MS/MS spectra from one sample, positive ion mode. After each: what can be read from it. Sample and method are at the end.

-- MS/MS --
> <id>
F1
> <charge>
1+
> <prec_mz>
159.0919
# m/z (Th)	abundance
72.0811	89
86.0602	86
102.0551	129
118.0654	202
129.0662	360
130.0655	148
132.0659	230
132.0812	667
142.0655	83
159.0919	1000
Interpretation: Ion formula C10H11N2+; adduct and structure open. Observed at 2.7 min.

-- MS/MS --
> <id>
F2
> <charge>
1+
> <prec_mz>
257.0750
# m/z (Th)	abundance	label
84.9598	73
89.0599	188	C4H9O2+
106.0139	60	C2H4NO4+
110.9281	64
113.0597	75	C6H9O2+
133.0864	104	C6H13O3+
178.1849	72
216.9506	98
239.0642	329	C8H12N2NaO5+ (loss of H2O)
257.0746	1000	C8H14N2NaO6+ precursor
Interpretation: Tentative composition C8H14N2NaO6+. (p = 0.65). Observed at 2.9 min.

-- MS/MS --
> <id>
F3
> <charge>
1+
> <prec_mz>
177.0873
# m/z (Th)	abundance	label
56.0500	246	C3H6N+
91.0544	21
102.0552	1000	C4H8NO2+ (piece *CCNCC(=O)O)
103.0585	57
119.0495	48
131.0820	88	C5H11N2O2+ (loss of CH2O2)
132.0659	24
159.0765	40	C6H11N2O3+ (loss of H2O)
160.0607	47	C6H10NO4+ (loss of NH3)
177.0874	110	C6H13N2O4+ precursor
Interpretation: Likely Ethylenediaminediacetic acid, O=C(O)CNCCNCC(=O)O (C6H12N2O4, [M+H]+). Likely class: Carboxylic acids and derivatives. (p = 0.72). Observed at 2.8 min.
Ranked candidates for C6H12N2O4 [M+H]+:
- 72% Ethylenediaminediacetic acid, O=C(O)CNCCNCC(=O)O
- 11% 2-[2-aminoethyl(carboxymethyl)amino]acetic acid, NCCN(CC(=O)O)CC(=O)O
- 17% none of these

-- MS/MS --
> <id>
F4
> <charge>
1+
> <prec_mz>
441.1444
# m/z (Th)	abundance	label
85.0286	132	C4H5O2+
94.0653	349	C6H8N+
108.0446	518	C6H6NO+
124.0397	184	C6H6NO2+
124.0874	579	C6H10N3+ (piece *Nc1nc(C)cc(C)n1)
156.0117	137	C6H6NO2S+
204.0443	954
254.1026	116	C12H16NO5+ (piece *c1ccc(NC2OC(CO)C(O)C(O)C2O)cc1)
279.0915	117	C12H15N4O2S+ (piece *Nc1ccc(S(=O)(=O)Nc2nc(C)cc(C)n2)cc1)
441.1444	1000	C18H25N4O7S+ precursor
Interpretation: Likely Cc1cc(C)nc(NS(=O)(=O)c2ccc(NC3OC(CO)C(O)C(O)C3O)cc2)n1 (C18H24N4O7S, [M+H]+). Likely class: Benzene and substituted derivatives. (p = 0.72). Observed at 2.7 min.
Ranked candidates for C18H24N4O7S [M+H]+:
- 72% Cc1cc(C)nc(NS(=O)(=O)c2ccc(NC3OC(CO)C(O)C(O)C3O)cc2)n1
- 28% none of these

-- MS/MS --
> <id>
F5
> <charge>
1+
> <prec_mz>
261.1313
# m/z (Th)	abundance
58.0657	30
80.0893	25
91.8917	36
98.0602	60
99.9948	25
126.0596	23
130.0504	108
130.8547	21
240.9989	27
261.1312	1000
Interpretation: Ion formula C10H22NaO6+; adduct and structure open. Another ion of the same compound would help confirm this. Observed at 2.7 min.

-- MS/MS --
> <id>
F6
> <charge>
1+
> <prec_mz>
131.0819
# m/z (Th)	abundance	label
56.0500	353	C3H6N+ (loss of C2H5NO2)
58.0656	178	C3H8N+ (loss of C2H3NO2)
72.0686	156
74.0604	156	C3H8NO+ (loss of C2H3NO)
85.0762	281	C4H9N2+ (loss of CH2O2)
86.0966	345
87.0042	172
88.0394	184	C3H6NO2+ (loss of C2H5N)
102.0552	843	C4H8NO2+ (loss of CH3N)
131.0819	1000	C5H11N2O2+ precursor
Interpretation: Ion C5H11N2O2+, likely [M+H]+ of C5H10N2O2; structure open. (p = 0.88). Observed at 2.7 min.
Ranked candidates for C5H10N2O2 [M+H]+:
- 26% 2-imidazolidin-1-ylacetic acid, O=C(O)CN1CCNC1
- 74% none of these

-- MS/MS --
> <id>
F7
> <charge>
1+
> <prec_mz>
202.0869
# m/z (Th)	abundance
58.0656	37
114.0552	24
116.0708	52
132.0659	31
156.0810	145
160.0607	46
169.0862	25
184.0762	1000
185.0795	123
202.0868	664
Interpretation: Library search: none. Formula candidates: C12H12NO2+ 0.96. Top candidate: [M+H]+ of C12H11NO2. Under C12H12NO2+: fragment formulas: 184.0762 C12H10NO+, 156.0810 C11H10N+. Precursor loses H2O to 184.0762, CH2O2 to 156.0810. Observed at 2.7 min.

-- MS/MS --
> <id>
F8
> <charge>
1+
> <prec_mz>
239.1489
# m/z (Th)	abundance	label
58.0657	150
60.0813	360
73.0288	488	C3H5O2+
89.0600	1000	C4H9O2+
109.0650	160	C7H9O+
133.0863	498	C6H13O3+
135.0446	204
181.0499	438
195.1234	328	C8H19O5+ (loss of C2H4O)
234.9616	152
Interpretation: Tentative composition C10H23O6+. (p = 0.55). Observed at 2.8 min.
Ranked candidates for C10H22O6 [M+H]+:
- 44% pentaethylene glycol, OCCOCCOCCOCCOCCO
- 56% none of these

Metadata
Organism or sample type: Rattus norvegicus
Acquired on: Q Exactive
Sample metadata: sex: female
Study: Nicotine Feeding Response Metabolomics
Tags: nicotine, untargetted metabolomics
MassIVE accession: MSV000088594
